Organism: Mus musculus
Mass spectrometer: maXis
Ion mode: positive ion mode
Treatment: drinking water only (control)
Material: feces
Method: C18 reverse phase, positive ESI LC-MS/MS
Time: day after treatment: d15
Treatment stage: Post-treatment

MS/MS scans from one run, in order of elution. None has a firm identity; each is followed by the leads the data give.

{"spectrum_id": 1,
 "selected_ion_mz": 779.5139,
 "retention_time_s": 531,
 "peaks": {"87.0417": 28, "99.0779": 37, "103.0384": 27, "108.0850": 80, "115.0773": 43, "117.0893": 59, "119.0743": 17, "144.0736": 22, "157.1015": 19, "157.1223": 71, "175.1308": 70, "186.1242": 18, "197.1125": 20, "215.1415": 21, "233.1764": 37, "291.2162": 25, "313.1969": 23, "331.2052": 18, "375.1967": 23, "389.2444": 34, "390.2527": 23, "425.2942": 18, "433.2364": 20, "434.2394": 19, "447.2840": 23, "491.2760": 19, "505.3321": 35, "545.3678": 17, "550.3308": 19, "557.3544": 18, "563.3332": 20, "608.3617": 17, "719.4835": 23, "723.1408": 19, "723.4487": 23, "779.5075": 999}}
By mass alone: 157.1015 C12H13+, 103.0384 C4H7O3+. No formula scored well. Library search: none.

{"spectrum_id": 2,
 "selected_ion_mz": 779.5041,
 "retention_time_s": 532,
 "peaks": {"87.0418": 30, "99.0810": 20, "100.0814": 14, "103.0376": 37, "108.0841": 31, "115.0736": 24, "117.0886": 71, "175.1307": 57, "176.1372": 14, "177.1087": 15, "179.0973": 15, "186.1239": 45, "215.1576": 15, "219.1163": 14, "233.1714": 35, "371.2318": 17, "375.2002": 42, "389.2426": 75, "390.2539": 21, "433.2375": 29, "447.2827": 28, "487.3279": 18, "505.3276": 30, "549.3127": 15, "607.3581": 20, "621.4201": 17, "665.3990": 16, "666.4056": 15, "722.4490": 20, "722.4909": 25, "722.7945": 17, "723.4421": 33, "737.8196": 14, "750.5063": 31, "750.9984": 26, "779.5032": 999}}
Losses from the precursor: C4H8 to 723.4421. By mass alone: 99.0810 C6H11O+. No formula scored well. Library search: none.

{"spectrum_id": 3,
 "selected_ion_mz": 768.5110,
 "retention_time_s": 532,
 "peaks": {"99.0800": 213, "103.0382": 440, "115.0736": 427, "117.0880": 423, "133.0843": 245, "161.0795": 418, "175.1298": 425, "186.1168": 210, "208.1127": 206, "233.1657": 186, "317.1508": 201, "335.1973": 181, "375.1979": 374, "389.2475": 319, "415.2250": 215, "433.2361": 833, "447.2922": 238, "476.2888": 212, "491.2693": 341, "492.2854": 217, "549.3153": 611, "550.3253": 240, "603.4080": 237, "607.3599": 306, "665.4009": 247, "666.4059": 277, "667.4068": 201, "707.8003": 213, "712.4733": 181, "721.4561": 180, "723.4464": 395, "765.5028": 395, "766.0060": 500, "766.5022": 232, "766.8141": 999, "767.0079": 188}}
By mass alone: 103.0382 C4H7O3+. No formula scored well. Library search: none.

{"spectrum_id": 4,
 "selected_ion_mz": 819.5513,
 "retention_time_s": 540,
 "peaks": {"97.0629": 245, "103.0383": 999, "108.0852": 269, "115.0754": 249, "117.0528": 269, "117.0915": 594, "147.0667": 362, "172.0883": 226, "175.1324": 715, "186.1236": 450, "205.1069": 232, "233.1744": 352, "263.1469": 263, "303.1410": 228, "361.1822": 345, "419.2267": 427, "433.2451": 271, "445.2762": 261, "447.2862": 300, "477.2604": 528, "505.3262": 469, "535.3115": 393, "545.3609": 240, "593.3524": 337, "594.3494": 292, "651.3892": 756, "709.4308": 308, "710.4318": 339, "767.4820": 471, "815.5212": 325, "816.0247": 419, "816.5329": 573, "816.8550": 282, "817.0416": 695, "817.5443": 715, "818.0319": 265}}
By mass alone: 117.0915 C6H13O2+, 103.0383 C4H7O3+. No formula scored well. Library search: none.

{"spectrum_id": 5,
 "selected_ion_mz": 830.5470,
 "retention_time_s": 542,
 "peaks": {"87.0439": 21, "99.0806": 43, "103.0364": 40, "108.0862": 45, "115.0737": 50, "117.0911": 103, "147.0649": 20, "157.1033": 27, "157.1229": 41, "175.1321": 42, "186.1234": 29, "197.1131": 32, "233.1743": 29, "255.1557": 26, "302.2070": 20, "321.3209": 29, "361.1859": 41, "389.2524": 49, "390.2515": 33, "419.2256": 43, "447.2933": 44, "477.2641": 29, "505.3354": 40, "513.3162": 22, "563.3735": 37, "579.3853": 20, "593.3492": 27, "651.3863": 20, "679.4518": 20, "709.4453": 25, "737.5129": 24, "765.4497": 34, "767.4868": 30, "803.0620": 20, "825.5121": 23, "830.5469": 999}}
By mass alone: 157.1229 C9H17O2+, 87.0439 C4H7O2+. No formula scored well. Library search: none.

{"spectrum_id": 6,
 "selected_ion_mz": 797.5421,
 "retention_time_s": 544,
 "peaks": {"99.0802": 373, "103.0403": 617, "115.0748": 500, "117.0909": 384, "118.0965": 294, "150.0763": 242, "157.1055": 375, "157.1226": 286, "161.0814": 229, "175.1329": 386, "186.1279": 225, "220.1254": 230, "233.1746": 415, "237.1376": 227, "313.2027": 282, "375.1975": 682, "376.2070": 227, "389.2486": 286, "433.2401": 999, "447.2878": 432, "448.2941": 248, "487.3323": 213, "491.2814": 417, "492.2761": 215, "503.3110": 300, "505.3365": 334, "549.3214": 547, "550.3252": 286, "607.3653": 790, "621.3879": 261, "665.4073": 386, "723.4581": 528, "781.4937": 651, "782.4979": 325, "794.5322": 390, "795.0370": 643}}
By mass alone: 157.1226 C9H17O2+, 118.0965 C4H12N3O+. No formula scored well. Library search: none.

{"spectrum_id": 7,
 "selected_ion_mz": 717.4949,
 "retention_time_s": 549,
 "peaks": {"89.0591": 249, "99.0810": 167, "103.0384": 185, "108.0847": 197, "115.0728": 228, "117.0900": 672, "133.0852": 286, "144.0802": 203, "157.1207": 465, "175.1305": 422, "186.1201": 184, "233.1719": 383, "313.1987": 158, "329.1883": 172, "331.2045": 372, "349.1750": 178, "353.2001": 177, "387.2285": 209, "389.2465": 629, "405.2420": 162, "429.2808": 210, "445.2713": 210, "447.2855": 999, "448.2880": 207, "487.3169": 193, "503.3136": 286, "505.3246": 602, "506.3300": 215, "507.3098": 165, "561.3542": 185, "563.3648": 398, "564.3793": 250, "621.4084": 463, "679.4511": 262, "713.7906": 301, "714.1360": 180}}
By mass alone: 144.0802 C10H10N+, 103.0384 C4H7O3+, 99.0810 C6H11O+, 89.0591 C4H9O2+. Often a marker: 89.0591 (polyethylene glycol unit); isomers are possible. No formula scored well. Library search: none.

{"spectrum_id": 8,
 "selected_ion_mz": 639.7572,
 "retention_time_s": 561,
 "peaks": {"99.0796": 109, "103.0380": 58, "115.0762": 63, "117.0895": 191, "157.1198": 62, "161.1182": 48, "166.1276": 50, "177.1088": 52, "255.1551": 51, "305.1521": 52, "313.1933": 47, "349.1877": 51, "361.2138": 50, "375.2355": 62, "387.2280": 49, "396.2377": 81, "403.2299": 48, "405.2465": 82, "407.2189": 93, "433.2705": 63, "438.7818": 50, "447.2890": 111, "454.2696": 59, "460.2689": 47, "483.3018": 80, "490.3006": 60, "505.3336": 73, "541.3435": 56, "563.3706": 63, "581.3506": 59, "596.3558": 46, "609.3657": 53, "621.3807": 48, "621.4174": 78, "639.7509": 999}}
By mass alone: 115.0762 C6H11O2+, 103.0380 C4H7O3+. No formula scored well. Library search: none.

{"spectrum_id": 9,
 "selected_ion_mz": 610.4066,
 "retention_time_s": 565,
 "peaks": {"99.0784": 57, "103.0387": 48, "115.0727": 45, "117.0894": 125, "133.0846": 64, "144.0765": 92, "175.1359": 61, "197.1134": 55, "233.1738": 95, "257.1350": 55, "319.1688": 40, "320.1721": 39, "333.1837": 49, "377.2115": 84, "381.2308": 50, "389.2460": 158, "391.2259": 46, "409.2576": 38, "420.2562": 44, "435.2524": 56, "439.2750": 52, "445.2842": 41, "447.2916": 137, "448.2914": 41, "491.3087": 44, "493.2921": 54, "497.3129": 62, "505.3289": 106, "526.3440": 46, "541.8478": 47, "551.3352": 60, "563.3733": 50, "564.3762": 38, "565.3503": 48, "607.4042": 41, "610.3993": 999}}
Losses from the precursor: C2H7N to 565.3503, C3H9N to 551.3352. By mass alone: 103.0387 C4H7O3+. No formula scored well. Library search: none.

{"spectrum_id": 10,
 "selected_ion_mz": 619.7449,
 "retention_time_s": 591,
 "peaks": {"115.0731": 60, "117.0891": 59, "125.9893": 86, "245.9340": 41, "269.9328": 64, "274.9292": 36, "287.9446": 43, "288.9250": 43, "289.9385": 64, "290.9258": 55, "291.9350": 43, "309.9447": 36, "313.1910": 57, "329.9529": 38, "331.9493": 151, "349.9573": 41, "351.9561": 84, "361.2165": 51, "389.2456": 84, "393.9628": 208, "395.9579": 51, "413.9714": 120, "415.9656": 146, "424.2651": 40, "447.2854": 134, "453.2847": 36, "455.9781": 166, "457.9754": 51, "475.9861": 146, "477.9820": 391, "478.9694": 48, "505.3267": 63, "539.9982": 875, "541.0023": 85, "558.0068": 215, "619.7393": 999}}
Likely inorganic or metal-containing ion. Estimated probability 0.80.

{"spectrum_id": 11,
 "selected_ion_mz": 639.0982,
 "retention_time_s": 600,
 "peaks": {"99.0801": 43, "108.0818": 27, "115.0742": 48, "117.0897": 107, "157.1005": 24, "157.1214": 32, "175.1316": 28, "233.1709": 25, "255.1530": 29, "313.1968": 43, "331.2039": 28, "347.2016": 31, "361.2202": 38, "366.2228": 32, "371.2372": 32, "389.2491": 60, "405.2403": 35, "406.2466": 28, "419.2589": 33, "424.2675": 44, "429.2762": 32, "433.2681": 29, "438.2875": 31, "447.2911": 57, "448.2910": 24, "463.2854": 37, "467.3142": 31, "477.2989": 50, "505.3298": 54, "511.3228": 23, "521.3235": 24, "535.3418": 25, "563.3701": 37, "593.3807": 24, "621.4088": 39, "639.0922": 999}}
By mass alone: 157.1005 C12H13+, 108.0818 C7H10N+. No formula scored well. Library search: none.

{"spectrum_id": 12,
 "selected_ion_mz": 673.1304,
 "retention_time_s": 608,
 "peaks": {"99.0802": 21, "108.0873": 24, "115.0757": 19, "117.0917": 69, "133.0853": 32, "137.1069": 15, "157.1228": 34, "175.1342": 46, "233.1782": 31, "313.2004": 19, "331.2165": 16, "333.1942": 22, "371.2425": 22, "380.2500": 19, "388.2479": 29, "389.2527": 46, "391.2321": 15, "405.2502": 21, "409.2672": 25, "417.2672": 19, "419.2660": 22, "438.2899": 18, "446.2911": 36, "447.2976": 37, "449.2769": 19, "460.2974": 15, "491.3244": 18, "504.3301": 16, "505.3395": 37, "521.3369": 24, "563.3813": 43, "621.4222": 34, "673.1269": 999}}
By mass alone: 157.1228 C9H17O2+, 137.1069 C8H13N2+, 117.0917 C6H13O2+, 115.0757 C6H11O2+. No formula scored well. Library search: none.

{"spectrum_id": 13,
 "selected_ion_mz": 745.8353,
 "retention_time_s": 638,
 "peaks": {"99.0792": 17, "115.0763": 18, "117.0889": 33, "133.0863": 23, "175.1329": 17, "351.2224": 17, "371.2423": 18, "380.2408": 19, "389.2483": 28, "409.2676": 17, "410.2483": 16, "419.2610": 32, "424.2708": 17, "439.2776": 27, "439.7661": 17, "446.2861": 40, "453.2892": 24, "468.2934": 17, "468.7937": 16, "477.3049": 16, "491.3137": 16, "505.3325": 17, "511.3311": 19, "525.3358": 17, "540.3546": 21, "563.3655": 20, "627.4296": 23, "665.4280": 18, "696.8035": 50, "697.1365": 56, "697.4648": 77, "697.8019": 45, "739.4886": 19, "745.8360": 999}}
By mass alone: 133.0863 C6H13O3+, 115.0763 C6H11O2+. Often a marker: 133.0863 (polyethylene glycol unit); isomers are possible. No formula scored well. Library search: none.

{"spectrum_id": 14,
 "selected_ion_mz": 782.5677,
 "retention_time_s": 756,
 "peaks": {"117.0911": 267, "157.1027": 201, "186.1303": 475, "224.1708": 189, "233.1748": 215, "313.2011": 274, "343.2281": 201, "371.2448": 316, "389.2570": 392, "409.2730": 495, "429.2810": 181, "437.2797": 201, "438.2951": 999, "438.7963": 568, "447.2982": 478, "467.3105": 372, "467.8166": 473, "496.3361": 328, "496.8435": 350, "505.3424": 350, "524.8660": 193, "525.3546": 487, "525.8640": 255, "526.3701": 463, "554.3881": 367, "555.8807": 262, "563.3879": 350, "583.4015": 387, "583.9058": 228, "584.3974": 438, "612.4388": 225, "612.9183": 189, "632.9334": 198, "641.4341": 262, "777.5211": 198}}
Tentative composition C44H81NO8P+. Estimated probability 0.58.
Peak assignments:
612.4388: C34H63NO6P+
583.4015: C32H58NO6P+•
563.3879: C33H56O5P+
525.3546: C26H54O8P+
505.3424: C30H50O4P+
467.3105: C23H48O7P+
438.2951: C21H45NO6P+
437.2797: C25H42O4P+
429.2810: C30H37O2+
389.2570: C23H35NO4+•
343.2281: C22H31O3+
313.2011: C17H29O5+
233.1748: C12H25O4+
117.0911: C6H13O2+

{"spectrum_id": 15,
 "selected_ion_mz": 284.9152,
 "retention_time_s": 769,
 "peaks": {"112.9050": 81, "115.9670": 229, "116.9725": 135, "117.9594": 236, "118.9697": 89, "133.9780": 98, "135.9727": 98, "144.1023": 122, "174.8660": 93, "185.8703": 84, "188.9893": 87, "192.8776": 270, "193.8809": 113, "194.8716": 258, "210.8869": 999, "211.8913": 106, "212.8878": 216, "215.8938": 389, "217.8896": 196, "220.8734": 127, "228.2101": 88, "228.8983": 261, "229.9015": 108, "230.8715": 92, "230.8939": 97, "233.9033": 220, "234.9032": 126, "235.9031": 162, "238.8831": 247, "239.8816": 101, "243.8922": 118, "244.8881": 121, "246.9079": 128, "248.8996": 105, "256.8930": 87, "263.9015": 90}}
Likely inorganic or metal-containing ion. This scan alone may not settle the call. Estimated probability 0.78.

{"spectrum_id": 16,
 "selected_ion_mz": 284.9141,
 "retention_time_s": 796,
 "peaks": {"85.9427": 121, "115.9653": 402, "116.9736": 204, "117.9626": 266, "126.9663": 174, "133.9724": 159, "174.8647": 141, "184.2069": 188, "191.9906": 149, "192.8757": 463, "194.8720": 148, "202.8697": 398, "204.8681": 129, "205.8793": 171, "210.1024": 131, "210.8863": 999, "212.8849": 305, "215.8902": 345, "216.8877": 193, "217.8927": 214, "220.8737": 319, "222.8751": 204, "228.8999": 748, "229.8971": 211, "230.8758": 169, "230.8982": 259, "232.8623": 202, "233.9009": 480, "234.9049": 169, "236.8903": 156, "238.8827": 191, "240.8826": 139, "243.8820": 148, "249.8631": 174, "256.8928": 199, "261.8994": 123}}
Likely inorganic or metal-containing ion. This scan alone may not settle the call. Estimated probability 0.76.

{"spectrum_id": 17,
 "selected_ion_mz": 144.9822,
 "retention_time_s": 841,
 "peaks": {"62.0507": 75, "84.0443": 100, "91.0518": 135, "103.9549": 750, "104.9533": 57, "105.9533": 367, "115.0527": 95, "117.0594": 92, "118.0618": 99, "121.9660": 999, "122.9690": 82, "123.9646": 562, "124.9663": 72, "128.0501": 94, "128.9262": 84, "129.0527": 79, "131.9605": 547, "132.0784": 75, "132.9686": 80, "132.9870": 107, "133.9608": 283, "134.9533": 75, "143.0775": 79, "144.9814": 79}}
Likely inorganic or metal-containing ion. Estimated probability 0.80.

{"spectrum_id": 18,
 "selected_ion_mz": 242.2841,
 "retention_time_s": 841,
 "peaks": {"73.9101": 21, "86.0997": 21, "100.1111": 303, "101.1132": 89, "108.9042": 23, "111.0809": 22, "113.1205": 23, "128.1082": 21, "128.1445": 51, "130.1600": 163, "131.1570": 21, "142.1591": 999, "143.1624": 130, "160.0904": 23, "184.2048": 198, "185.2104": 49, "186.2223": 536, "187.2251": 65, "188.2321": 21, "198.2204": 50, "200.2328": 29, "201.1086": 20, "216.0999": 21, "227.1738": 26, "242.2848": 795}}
[M]+ of C16H36N, probably Tetrabutylammonium, CCCC[N+](CCCC)(CCCC)CCCC. Class: Organonitrogen compounds. Estimated probability 0.80.
Ranked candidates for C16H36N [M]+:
Tetrabutylammonium, CCCC[N+](CCCC)(CCCC)CCCC, p=80%
not listed, p=20%
Peak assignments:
242.2848: C16H36N+ precursor
198.2204: C13H28N+ loss of C3H8
186.2223: C12H28N+ loss of C4H8
184.2048: C12H26N+ loss of C4H10
142.1591: C9H20N+
130.1600: C8H20N+
100.1111: C6H14N+
